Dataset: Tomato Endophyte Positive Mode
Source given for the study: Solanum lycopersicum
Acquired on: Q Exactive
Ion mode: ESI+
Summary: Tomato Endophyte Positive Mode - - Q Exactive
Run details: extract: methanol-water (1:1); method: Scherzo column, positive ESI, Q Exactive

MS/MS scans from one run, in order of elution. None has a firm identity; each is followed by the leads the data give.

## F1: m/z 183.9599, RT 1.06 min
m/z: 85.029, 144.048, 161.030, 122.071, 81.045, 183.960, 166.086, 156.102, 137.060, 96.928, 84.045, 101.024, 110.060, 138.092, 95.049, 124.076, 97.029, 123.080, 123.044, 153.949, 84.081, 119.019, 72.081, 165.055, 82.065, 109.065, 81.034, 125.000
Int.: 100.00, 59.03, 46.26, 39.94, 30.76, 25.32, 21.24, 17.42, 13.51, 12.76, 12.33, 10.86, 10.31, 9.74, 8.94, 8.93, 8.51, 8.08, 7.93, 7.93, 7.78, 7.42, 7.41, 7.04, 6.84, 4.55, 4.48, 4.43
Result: No annotation.

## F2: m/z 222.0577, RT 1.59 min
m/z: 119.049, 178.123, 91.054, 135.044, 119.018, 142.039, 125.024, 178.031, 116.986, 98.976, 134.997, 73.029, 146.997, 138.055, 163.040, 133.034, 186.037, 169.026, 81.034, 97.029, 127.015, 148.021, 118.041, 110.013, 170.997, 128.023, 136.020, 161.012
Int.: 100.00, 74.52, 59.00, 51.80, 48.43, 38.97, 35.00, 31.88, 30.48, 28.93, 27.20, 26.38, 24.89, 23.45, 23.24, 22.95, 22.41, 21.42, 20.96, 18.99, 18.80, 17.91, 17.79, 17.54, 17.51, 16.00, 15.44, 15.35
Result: Precursor loses 2 H2O to 186.037. Small ions: 138.055 C7H8NO2+, 97.029 C5H5O2+, 91.054 C7H7+, 81.034 C5H5O+.

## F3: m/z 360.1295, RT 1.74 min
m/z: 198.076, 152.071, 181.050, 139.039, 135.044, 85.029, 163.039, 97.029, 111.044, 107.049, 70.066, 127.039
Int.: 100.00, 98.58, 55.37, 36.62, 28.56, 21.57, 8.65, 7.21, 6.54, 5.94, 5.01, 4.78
label: C9H12NO4+, C8H10NO2+, C9H9O4+, C7H7O3+, C8H7O2+, C4H5O2+, C9H7O3+, C5H5O2+, C6H7O2+, C7H7O+, C4H8N+, C6H7O3+
Result: [M+H]+ of C15H21NO9; best candidate, uncertain: O=C(O)C(Cc1ccc(O)c(O)c1)NC1OC(CO)C(O)C(O)C1O. Confidence 0.53.
Ranked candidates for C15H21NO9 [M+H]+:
53% O=C(O)C(Cc1ccc(O)c(O)c1)NC1OC(CO)C(O)C(O)C1O
10% DOPA 3'-glucoside, NC(Cc1ccc(O)c(OC2OC(CO)C(O)C(O)C2O)c1)C(=O)O
37% other

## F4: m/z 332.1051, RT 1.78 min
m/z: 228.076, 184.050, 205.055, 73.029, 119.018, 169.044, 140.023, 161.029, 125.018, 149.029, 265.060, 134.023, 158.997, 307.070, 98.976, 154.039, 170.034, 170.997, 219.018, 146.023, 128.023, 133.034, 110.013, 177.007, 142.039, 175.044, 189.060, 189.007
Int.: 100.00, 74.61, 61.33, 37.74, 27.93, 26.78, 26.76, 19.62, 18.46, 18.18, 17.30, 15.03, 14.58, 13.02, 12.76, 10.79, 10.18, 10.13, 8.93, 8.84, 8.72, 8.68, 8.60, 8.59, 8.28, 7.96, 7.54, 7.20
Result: Small ions: 73.029 C3H5O2+.

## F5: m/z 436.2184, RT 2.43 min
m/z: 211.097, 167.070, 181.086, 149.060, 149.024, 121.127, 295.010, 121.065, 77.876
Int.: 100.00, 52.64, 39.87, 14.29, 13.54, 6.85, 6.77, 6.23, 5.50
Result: Formula candidates: C19H34NO10+, score 0.76. If right, neutral C19H30O10, [M+NH4]+. Under C19H34NO10+: peaks explained: 211.097 C11H15O4+, 181.086 C10H13O3+, 167.070 C9H11O3+, 149.060 C9H9O2+, 149.024 C8H5O3+, 121.065 C8H9O+.

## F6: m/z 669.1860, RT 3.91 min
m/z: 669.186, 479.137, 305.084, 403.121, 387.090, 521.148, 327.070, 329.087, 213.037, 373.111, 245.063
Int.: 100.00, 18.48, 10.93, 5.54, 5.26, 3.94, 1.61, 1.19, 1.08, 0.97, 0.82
label: precursor, C17H28NaO14+, C10H18NaO9+, C15H24NaO11+, C14H20NaO11+, C19H30NaO15+, -, C14H17O9+, C7H10NaO6+, C14H22NaO10+, C8H14NaO7+
Result: Ion C24H38NaO20+, likely [M+Na]+ of C24H38O20; structure open. Confidence 0.83.

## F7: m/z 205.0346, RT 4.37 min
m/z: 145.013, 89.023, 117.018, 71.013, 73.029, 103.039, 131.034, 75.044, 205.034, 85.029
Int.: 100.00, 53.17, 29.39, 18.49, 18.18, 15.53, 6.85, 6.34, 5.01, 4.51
label: C5H5O5+ loss of C2H4O2, C3H5O3+, C4H5O4+ loss of C3H4O3, C3H3O2+, C3H5O2+, C4H7O3+, C5H7O4+ loss of C2H2O3, C3H7O2+, precursor, C4H5O2+
Result: Best ion formula, uncertain: C7H9O7+. Confidence 0.81.

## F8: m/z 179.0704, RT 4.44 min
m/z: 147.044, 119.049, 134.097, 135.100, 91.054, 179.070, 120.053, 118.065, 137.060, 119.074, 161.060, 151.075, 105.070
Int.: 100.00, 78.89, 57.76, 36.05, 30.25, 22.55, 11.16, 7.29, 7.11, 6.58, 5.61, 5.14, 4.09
label: C9H7O2+ loss of CH4O, C8H7O+ loss of C2H4O2, -, -, C7H7+ loss of C3H4O3, precursor, -, -, C8H9O2+ loss of C2H2O, -, C10H9O2+ loss of H2O, C9H11O2+ loss of CO, C8H9+ loss of C2H2O3
Result: [M+H]+ of C10H10O3; best candidate, uncertain: Methyl 4-hydroxycinnamate, COC(=O)C=Cc1ccc(O)cc1. Class: Cinnamic acids and derivatives. Confidence 0.58.
Ranked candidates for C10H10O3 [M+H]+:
58% Methyl 4-hydroxycinnamate, COC(=O)C=Cc1ccc(O)cc1
11% methyl 3-(oxepin-4-yl)prop-2-enoate, COC(=O)C=CC1=CC=COC=C1
5% methyl (2E,4E)-5-(furan-3-yl)penta-2,4-dienoate, COC(=O)C=CC=Cc1ccoc1
26% other

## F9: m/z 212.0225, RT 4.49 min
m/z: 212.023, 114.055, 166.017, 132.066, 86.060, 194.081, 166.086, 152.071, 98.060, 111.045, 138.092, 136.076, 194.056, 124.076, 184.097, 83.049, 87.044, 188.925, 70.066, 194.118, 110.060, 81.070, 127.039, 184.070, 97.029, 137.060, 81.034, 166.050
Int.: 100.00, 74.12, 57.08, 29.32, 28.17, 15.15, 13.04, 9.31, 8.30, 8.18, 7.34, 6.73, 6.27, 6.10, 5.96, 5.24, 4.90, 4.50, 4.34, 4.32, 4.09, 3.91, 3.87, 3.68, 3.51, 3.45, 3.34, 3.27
label: precursor, C5H8NO2+ loss of H2O4S, C4H8NO4S+ loss of CH2O2, C5H10NO3+ loss of SO3, C4H8NO+, -, -, -, C5H8NO+, -, -, -, -, -, -, C5H7O+, C4H7O2+, -, C4H8N+, -, -, -, -, -, C5H5O2+, -, C5H5O+, -
Result: Ion C5H10NO6S+, likely [M+H]+ of C5H9NO6S; structure open. Class: Carboxylic acids and derivatives. Confidence 0.72.

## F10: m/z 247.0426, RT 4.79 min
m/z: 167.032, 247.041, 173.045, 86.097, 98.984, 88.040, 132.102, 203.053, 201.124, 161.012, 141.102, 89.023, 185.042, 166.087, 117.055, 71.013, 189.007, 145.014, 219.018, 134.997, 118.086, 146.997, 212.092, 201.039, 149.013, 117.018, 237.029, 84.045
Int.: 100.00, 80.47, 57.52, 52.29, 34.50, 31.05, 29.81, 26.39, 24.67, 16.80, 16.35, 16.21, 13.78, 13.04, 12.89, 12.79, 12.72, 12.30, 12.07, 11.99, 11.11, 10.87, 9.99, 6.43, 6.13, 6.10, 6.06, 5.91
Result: Precursor loses CO2 to 203.053. Small ions: 117.055 C5H9O3+, 89.023 C3H5O3+, 88.040 C3H6NO2+, 84.045 C4H6NO+, 71.013 C3H3O2+.

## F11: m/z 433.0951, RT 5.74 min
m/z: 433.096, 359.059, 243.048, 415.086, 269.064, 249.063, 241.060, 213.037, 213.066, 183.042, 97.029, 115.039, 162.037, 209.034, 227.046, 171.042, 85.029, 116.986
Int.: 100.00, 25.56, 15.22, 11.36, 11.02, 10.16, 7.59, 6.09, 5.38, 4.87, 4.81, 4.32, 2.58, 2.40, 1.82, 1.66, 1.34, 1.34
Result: Precursor loses H2O to 415.086. Small ions: 115.039 C5H7O3+, 97.029 C5H5O2+, 85.029 C4H5O2+.

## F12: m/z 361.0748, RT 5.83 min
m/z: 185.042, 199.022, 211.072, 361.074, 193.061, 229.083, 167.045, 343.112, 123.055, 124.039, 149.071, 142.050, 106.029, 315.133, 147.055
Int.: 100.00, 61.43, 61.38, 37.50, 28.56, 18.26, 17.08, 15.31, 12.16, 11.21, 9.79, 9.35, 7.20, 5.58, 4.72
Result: Precursor loses C6H10O5 to 199.022, C6H8O6 to 185.042. Small ions: 142.050 C6H8NO3+, 124.039 C6H6NO2+.

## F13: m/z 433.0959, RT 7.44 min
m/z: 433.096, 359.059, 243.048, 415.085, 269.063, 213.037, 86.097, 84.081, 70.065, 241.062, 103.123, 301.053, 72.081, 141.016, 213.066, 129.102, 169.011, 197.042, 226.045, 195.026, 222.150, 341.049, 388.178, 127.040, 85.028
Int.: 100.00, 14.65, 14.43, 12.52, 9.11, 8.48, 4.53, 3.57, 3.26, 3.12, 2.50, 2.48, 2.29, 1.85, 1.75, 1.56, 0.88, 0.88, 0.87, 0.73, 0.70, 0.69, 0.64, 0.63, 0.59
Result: Formula candidates: C19H23ClN2NaO4S+, score 0.11. Precursor loses H2O to 415.085, C5H8O4 to 301.053. Small ions: 129.102 C6H13N2O+, 103.123 C5H15N2+, 86.097 C5H12N+, 84.081 C5H10N+, 72.081 C4H10N+, 70.065 C4H8N+.

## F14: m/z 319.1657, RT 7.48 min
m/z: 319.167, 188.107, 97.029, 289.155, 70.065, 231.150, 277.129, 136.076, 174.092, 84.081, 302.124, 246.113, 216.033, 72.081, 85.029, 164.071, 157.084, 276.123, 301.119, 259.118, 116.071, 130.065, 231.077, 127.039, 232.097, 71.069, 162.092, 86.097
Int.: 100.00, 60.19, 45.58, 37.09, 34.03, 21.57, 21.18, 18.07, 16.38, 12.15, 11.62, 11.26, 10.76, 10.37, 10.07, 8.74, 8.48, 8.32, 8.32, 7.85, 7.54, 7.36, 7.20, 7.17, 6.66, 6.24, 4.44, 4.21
label: precursor, C12H14NO+, C5H5O2+, C16H21N2O3+ loss of CH2O, C4H8N+, C14H19N2O+ loss of C3H4O3, -, C8H10NO+, C11H12NO+, C5H10N+, -, C14H16NO3+ loss of C3H7NO, -, C4H10N+, C4H5O2+, C9H10NO2+, -, C15H18NO4+ loss of C2H5N, -, -, C5H10NO2+, C9H8N+, C12H11N2O3+ loss of C5H12O, C6H7O3+, C13H14NO3+ loss of C4H9NO, -, C10H12NO+, C5H12N+
Result: Best ion formula, uncertain: C17H23N2O4+. This spectrum alone may not be enough to confirm it. Confidence 0.54.

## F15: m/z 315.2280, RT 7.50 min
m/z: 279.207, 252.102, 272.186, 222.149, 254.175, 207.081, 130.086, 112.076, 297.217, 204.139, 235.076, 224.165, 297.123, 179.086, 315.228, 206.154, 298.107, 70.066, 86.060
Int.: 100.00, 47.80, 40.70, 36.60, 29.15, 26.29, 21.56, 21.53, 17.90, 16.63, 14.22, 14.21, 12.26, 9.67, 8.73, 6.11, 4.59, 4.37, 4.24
label: C16H27N2O2+ loss of 2 H2O, -, C14H26NO4+ loss of C2H5N, C13H20NO2+ loss of C3H11NO2, C14H24NO3+ loss of C2H7NO, -, C6H12NO2+, C6H10NO+, C16H29N2O3+ loss of H2O, C13H18NO+, -, C13H22NO2+ loss of C3H9NO2, -, -, precursor, C13H20NO+, -, C4H8N+, C4H8NO+
Result: Best ion formula, uncertain: C16H31N2O4+. Confidence 0.63.

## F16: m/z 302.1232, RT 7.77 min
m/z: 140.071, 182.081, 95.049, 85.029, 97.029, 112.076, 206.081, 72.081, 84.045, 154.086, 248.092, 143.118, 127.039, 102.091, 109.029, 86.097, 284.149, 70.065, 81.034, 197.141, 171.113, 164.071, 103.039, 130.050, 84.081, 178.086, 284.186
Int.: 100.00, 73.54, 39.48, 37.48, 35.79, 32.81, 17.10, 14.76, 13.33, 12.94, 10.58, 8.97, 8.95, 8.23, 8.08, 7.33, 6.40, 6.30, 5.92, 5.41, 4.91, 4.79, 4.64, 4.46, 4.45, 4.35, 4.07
label: C7H10NO2+, C9H12NO3+, C6H7O+, C4H5O2+, C5H5O2+, C6H10NO+, C11H12NO3+ loss of C2H8O4, C4H10N+, C4H6NO+, C8H12NO2+, C13H14NO4+ loss of 3 H2O, -, C6H7O3+, C5H12NO+, C6H5O2+, C5H12N+, -, C4H8N+, C5H5O+, -, -, C9H10NO2+, C4H7O3+, C5H8NO3+, C5H10N+, C10H12NO2+, -
Result: Ion C13H20NO7+, likely [M+H]+ of C13H19NO7; structure open. Confidence 0.82.
Ranked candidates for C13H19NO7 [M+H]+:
39% CCC1=C(C)C(=O)N(C2OC(CO)C(O)C(O)C2O)C1=O
61% other

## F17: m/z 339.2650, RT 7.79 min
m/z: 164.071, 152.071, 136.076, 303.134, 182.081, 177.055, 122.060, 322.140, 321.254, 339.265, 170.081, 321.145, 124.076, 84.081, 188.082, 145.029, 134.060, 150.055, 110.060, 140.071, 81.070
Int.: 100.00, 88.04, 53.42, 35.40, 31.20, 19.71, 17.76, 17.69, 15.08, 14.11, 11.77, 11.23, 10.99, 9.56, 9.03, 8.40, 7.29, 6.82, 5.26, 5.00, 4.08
label: C9H10NO2+, C8H10NO2+, C8H10NO+, -, C9H12NO3+, C10H9O3+, C7H8NO+, -, C19H33N2O2+ loss of H2O, precursor, C8H12NO3+, -, C7H10NO+, C5H10N+, -, C9H5O2+, C8H8NO+, C8H8NO2+, C6H8NO+, C7H10NO2+, C6H9+
Result: Best ion formula, uncertain: C19H35N2O3+. Confidence 0.83.

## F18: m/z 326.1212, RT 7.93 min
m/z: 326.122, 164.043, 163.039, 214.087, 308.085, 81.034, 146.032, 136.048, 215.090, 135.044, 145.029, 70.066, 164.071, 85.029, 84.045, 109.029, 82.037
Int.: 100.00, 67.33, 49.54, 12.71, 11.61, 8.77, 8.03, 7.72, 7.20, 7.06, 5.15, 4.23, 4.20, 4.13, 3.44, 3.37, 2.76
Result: Composition C13H21NNaO7+; not identified further. Another ion of the same compound would help confirm this.

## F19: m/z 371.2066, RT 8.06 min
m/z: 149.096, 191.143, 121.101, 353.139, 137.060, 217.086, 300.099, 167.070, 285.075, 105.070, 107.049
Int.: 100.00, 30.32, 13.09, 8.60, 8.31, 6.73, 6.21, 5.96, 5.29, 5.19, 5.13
label: C10H13O+, C13H19O+, -, -, C8H9O2+, -, -, C9H11O3+, -, C8H9+, C7H7O+
Result: Ion C19H31O7+, likely [M+H]+ of C19H30O7; structure open. Confidence 0.72.
